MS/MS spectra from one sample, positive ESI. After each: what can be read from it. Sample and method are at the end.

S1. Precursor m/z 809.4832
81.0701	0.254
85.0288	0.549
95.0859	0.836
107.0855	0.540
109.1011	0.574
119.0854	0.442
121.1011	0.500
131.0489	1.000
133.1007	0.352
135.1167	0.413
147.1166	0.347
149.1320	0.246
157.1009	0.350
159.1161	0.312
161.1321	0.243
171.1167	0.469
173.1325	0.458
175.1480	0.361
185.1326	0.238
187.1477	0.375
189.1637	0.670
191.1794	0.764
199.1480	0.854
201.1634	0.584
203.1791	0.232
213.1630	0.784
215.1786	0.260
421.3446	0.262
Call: Low-mass fragments fit 173.1325 C13H17+, 171.1167 C13H15+, 161.1321 C12H17+, 157.1009 C12H13+, 119.0854 C9H11+, 109.1011 C8H13+, 107.0855 C8H11+, 95.0859 C7H11+, 85.0288 C4H5O2+, 81.0701 C6H9+. Observed at 331 s.

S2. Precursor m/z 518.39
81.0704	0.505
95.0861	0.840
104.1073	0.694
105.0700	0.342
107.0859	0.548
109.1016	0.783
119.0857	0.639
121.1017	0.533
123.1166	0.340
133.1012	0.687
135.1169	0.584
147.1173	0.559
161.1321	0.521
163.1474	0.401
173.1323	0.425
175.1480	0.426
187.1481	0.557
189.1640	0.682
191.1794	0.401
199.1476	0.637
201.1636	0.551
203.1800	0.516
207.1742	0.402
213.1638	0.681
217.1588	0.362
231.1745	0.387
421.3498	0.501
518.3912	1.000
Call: Low-mass fragments fit 173.1323 C13H17+, 161.1321 C12H17+, 119.0857 C9H11+, 109.1016 C8H13+, 107.0859 C8H11+, 105.0700 C8H9+, 104.1073 C5H14NO+, 95.0861 C7H11+, 81.0704 C6H9+. Commonly read as 104.1073 (choline), though other structures fit. Observed at 365 s.

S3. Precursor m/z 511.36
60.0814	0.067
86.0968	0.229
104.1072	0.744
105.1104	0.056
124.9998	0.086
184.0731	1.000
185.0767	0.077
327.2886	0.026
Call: Low-mass fragments fit 104.1072 C5H14NO+, 86.0968 C5H12N+, 60.0814 C3H10N+. Commonly read as 104.1072 (choline), though other structures fit. Observed at 385 s.

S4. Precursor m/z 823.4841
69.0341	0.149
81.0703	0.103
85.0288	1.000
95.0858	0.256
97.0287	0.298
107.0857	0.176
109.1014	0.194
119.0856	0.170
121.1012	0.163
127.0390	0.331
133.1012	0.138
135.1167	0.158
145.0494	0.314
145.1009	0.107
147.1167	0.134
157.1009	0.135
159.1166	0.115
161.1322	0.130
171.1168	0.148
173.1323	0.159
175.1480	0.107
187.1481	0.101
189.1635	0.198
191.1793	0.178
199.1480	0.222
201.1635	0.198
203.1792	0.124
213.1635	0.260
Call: Low-mass fragments fit 173.1323 C13H17+, 171.1168 C13H15+, 161.1322 C12H17+, 159.1166 C12H15+, 157.1009 C12H13+, 145.1009 C11H13+, 127.0390 C6H7O3+, 119.0856 C9H11+, 109.1014 C8H13+, 107.0857 C8H11+, 97.0287 C5H5O2+, 95.0858 C7H11+, 85.0288 C4H5O2+, 81.0703 C6H9+, 69.0341 C4H5O+. Observed at 333 s.

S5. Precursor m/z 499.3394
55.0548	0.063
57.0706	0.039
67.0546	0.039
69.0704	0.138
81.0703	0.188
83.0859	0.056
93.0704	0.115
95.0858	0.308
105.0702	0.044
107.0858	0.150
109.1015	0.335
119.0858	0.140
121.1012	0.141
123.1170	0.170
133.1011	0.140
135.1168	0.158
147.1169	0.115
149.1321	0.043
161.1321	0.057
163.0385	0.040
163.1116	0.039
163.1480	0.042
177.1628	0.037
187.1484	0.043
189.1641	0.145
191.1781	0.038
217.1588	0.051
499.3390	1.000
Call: Low-mass fragments fit 163.1480 C12H19+, 163.1116 C11H15O+, 161.1321 C12H17+, 149.1321 C11H17+, 119.0858 C9H11+, 109.1015 C8H13+, 107.0858 C8H11+, 105.0702 C8H9+, 95.0858 C7H11+, 93.0704 C7H9+, 83.0859 C6H11+, 81.0703 C6H9+, 69.0704 C5H9+, 67.0546 C5H7+, 55.0548 C4H7+. Observed at 432 s.

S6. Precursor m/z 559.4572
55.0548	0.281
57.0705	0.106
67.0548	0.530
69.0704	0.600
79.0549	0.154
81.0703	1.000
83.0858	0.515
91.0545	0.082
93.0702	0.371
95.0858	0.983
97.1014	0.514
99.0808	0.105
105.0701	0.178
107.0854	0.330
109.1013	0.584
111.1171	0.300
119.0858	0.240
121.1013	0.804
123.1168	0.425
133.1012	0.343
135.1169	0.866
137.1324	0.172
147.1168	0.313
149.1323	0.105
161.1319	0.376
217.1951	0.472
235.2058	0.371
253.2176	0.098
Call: Low-mass fragments fit 149.1323 C11H17+, 137.1324 C10H17+, 119.0858 C9H11+, 111.1171 C8H15+, 109.1013 C8H13+, 107.0854 C8H11+, 105.0701 C8H9+, 99.0808 C6H11O+, 97.1014 C7H13+, 95.0858 C7H11+, 93.0702 C7H9+, 91.0545 C7H7+, 83.0858 C6H11+, 81.0703 C6H9+, 69.0704 C5H9+, 67.0548 C5H7+, 57.0705 C4H9+. Observed at 357 s.

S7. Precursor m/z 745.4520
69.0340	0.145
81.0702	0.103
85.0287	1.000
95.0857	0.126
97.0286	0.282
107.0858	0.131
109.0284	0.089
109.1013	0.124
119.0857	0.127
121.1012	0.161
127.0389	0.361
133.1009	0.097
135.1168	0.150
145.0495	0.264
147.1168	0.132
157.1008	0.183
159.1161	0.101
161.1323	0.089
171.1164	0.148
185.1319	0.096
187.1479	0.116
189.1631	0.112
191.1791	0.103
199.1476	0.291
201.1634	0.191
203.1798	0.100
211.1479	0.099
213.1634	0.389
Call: Low-mass fragments fit 161.1323 C12H17+, 157.1008 C12H13+, 145.0495 C6H9O4+, 127.0389 C6H7O3+, 119.0857 C9H11+, 109.1013 C8H13+, 109.0284 C6H5O2+, 107.0858 C8H11+, 97.0286 C5H5O2+, 95.0857 C7H11+, 85.0287 C4H5O2+, 81.0702 C6H9+, 69.0340 C4H5O+. Observed at 335 s.

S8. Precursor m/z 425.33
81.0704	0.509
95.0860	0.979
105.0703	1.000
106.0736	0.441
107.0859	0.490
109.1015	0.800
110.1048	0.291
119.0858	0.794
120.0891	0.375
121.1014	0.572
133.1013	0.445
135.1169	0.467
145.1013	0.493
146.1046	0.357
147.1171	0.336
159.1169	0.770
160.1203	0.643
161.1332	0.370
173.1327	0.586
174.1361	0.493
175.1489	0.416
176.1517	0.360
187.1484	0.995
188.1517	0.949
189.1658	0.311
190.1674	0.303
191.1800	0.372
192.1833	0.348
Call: Low-mass fragments fit 173.1327 C13H17+, 159.1169 C12H15+, 145.1013 C11H13+, 119.0858 C9H11+, 109.1015 C8H13+, 107.0859 C8H11+, 105.0703 C8H9+, 95.0860 C7H11+, 81.0704 C6H9+. Observed at 368 s.

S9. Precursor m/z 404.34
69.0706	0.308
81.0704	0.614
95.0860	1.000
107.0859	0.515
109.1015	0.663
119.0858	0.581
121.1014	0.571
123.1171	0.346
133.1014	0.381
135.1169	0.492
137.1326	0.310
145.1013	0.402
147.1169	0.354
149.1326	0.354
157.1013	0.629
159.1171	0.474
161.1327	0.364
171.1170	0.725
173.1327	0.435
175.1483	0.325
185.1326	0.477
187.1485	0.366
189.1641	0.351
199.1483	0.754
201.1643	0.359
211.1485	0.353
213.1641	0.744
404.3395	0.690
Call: Low-mass fragments fit 173.1327 C13H17+, 171.1170 C13H15+, 161.1327 C12H17+, 159.1171 C12H15+, 157.1013 C12H13+, 149.1326 C11H17+, 145.1013 C11H13+, 137.1326 C10H17+, 119.0858 C9H11+, 109.1015 C8H13+, 107.0859 C8H11+, 95.0860 C7H11+, 81.0704 C6H9+. Observed at 329 s.

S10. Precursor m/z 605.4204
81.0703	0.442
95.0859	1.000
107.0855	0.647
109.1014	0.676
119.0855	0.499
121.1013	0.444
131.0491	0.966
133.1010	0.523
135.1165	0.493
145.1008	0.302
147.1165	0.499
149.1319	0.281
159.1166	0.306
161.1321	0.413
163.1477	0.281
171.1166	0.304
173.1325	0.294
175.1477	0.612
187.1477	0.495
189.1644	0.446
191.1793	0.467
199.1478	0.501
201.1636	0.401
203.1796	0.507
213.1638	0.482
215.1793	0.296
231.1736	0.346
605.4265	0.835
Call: Low-mass fragments fit 173.1325 C13H17+, 171.1166 C13H15+, 161.1321 C12H17+, 159.1166 C12H15+, 145.1008 C11H13+, 119.0855 C9H11+, 109.1014 C8H13+, 107.0855 C8H11+, 95.0859 C7H11+, 81.0703 C6H9+. Observed at 430 s.

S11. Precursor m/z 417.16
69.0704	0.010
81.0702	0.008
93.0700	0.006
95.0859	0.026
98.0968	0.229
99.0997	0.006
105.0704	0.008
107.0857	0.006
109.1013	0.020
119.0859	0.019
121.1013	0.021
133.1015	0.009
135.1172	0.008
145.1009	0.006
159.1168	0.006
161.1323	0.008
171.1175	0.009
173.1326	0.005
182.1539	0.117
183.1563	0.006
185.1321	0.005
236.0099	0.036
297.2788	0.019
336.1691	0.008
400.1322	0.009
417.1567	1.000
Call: Low-mass fragments fit 119.0859 C9H11+, 109.1013 C8H13+, 98.0968 C6H12N+, 95.0859 C7H11+. Observed at 368 s.

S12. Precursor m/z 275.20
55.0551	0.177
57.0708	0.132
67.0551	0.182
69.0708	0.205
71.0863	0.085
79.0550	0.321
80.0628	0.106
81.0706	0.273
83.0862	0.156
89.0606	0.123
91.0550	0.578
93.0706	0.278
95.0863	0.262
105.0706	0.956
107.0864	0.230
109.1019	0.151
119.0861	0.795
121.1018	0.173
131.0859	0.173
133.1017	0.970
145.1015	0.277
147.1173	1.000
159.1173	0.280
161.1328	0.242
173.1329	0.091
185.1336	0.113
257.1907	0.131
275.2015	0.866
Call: Low-mass fragments fit 173.1329 C13H17+, 161.1328 C12H17+, 159.1173 C12H15+, 145.1015 C11H13+, 131.0859 C10H11+, 119.0861 C9H11+. Observed at 405 s.

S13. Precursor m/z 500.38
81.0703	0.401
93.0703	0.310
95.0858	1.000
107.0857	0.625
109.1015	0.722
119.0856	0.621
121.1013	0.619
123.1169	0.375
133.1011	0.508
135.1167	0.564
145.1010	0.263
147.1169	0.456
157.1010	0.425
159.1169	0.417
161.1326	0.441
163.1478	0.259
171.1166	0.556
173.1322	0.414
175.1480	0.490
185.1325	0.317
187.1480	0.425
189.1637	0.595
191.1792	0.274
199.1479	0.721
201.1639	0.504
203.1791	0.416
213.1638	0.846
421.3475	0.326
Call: Best ion formula, uncertain: C32H51O4+. What was isolated is the M+1 isotope of that ion. Observed at 365 s.

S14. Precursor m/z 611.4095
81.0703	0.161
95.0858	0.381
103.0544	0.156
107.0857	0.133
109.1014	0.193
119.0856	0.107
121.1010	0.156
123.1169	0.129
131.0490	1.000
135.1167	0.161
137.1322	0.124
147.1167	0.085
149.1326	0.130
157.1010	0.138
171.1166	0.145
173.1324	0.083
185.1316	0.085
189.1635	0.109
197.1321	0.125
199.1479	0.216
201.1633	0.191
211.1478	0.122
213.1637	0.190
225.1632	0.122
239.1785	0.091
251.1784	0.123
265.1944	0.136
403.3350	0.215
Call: Low-mass fragments fit 173.1324 C13H17+, 171.1166 C13H15+, 157.1010 C12H13+, 149.1326 C11H17+, 137.1322 C10H17+, 119.0856 C9H11+, 109.1014 C8H13+, 107.0857 C8H11+, 103.0544 C8H7+, 95.0858 C7H11+, 81.0703 C6H9+. Observed at 334 s.

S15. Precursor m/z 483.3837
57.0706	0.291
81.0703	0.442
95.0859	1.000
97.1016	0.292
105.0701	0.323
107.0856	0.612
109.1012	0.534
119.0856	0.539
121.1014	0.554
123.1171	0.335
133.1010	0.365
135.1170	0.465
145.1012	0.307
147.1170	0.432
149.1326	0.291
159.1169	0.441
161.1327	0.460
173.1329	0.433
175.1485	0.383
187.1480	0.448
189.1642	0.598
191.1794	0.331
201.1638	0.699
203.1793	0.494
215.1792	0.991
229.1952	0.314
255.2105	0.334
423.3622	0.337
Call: Low-mass fragments fit 173.1329 C13H17+, 161.1327 C12H17+, 159.1169 C12H15+, 149.1326 C11H17+, 145.1012 C11H13+, 119.0856 C9H11+, 109.1012 C8H13+, 107.0856 C8H11+, 105.0701 C8H9+, 97.1016 C7H13+, 95.0859 C7H11+, 81.0703 C6H9+. Observed at 400 s.

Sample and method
Organism: Euphorbiaceae
Mass spectrometer: Q-Exactive Plus
Preparation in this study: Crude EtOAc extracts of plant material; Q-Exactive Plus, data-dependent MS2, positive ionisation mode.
Material: plant crude extract
Method: Q-Exactive Plus, ddMS2, positive mode
Extract: ethyl acetate
Setting: New Caledonia
Study: New Caledonian Euphorbiaceae part1
